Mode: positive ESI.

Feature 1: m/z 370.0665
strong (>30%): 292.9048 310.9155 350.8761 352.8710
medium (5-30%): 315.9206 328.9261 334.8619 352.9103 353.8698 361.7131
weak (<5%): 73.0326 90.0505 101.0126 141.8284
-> Likely inorganic or metal-containing ion. Observed at 82 s.

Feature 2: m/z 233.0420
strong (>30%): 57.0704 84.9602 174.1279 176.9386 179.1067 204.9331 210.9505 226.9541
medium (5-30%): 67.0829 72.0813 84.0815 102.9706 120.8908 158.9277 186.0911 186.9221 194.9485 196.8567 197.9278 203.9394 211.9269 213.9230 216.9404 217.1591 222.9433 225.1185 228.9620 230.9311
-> Likely inorganic or metal-containing ion. Observed at 85 s.

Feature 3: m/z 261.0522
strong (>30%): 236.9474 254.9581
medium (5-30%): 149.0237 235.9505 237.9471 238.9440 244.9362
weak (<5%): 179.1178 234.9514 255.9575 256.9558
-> Likely inorganic or metal-containing ion. Observed at 85 s.

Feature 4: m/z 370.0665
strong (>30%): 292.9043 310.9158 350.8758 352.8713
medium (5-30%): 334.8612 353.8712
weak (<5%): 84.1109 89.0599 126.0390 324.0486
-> Likely inorganic or metal-containing ion. Observed at 89 s.

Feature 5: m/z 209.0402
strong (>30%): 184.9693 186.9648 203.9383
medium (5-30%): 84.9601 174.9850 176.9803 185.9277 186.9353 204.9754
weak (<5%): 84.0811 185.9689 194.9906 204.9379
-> Likely inorganic or metal-containing ion. Observed at 91 s.

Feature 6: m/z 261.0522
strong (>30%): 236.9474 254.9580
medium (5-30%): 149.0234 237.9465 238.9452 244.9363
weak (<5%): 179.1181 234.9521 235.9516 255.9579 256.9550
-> Likely inorganic or metal-containing ion. Observed at 92 s.

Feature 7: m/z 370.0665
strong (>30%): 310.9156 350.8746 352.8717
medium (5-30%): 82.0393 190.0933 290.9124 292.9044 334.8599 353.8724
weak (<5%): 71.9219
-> Likely inorganic or metal-containing ion. Observed at 96 s.

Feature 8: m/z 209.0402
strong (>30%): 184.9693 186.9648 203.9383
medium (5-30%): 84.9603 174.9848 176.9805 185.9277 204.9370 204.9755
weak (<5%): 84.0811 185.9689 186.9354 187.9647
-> Likely inorganic or metal-containing ion. Observed at 98 s.

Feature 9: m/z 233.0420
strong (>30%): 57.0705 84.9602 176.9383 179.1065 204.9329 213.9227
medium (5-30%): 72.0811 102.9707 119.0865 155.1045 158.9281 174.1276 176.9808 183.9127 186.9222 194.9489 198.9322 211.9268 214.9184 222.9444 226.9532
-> Likely inorganic or metal-containing ion. Observed at 99 s.

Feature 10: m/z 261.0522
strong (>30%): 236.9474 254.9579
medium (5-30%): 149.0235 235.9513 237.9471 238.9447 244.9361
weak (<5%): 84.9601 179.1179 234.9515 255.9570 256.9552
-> Likely inorganic or metal-containing ion. Observed at 99 s.

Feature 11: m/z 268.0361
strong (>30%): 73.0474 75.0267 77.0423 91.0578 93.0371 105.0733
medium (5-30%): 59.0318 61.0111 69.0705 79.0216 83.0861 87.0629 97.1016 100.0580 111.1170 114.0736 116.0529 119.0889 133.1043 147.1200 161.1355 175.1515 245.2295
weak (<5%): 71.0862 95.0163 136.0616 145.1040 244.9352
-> Likely inorganic or metal-containing ion. A better scan would help confirm this. Observed at 100 s.

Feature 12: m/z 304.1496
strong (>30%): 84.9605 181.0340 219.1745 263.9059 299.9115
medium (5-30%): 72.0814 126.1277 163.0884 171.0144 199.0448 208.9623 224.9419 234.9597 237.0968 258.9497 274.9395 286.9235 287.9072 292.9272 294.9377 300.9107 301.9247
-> Tentative composition C12H22N3O6+. A better scan would help confirm this. Much of the strong signal is not assigned to this ion. Observed at 102 s.

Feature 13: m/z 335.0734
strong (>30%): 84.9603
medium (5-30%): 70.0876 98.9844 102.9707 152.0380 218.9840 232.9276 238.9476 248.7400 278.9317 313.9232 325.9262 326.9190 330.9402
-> Likely inorganic or metal-containing ion. Observed at 102 s.

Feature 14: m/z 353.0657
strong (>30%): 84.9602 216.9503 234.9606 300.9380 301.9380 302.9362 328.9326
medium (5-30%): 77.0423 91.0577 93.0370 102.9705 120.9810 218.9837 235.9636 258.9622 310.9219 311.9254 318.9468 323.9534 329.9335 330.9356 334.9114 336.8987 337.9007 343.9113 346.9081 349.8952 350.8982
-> Likely inorganic or metal-containing ion. Observed at 102 s.

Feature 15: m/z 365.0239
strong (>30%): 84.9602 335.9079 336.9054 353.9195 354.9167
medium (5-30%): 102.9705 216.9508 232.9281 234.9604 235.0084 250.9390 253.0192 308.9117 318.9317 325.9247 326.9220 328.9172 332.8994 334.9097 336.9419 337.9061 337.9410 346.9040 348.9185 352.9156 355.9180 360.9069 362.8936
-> Likely inorganic or metal-containing ion. Observed at 103 s.

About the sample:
Species: Glycine max
Acquired on: Q Exactive
Method: positive ion mode, Q Exactive, MS2
Data set: Glycine max (soybean)-MS2
Keywords: Soybean
MassIVE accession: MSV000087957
